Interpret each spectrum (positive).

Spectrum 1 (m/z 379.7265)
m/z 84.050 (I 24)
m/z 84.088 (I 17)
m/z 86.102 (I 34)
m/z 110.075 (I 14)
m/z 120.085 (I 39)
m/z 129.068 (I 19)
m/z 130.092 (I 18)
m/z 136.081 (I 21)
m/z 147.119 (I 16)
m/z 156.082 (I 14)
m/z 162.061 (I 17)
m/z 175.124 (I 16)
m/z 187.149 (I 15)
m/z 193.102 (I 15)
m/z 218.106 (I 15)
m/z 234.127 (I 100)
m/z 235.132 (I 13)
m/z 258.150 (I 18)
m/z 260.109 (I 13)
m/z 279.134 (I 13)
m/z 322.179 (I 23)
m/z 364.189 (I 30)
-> Small ions: 156.082 C11H10N+. tR 169 s.

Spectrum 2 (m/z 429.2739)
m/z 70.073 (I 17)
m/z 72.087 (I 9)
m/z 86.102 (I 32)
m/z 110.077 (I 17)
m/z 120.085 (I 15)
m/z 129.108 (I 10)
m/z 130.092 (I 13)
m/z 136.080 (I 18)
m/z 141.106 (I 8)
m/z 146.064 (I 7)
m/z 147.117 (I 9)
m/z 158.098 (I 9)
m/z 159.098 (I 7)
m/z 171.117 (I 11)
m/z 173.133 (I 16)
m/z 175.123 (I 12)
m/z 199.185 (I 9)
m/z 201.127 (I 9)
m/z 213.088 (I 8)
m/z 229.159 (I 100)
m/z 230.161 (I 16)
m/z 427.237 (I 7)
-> Small ions: 158.098 C11H12N+. tR 189 s.

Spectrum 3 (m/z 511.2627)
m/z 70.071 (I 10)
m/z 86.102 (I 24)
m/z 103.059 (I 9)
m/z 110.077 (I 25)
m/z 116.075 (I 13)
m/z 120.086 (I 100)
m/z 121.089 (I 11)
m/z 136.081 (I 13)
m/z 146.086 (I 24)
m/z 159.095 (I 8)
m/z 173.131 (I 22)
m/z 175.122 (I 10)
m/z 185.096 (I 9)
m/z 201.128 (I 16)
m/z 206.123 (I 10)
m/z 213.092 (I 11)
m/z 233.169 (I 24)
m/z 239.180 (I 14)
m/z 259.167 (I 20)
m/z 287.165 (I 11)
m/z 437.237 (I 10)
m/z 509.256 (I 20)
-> No confident match or formula. tR 215 s.

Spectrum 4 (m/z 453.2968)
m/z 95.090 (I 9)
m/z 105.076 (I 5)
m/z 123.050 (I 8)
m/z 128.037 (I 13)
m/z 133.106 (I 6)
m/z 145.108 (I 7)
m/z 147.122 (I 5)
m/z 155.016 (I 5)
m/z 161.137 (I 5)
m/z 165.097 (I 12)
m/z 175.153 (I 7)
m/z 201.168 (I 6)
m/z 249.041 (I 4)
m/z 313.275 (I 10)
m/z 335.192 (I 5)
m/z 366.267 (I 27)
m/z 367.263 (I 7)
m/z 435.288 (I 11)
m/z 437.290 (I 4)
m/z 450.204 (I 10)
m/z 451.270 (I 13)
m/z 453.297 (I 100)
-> Ion formula C22H42N2NaO6+; adduct and structure open. Another ion of the same compound would help confirm this. tR 401 s.

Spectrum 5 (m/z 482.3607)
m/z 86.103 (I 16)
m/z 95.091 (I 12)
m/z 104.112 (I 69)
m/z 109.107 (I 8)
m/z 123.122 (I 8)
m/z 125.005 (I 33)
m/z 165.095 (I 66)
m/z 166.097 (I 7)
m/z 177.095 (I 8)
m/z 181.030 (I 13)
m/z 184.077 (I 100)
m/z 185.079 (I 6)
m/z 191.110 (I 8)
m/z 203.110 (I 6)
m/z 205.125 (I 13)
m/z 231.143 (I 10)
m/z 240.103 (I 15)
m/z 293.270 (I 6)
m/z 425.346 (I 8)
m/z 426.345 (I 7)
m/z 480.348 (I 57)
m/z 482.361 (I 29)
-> Tentative composition C24H53NO6P+. This scan alone may not settle the call. tR 413 s.

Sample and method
Species: Mus musculus
MS platform: impact
Preparation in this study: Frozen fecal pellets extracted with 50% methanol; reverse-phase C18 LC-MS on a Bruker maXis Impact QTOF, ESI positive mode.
Material: feces
Infection phase: post
Treatment: uninfected control
Method: LC-MS C18 positive ESI, maXis Impact
Latitude and longitude as deposited: 32.84 N, 117.26 W
Health: healthy
Time: day 3 post-infection
Extract: 50% methanol
Tags: Chagas, fecal, Trypanosoma cruzi
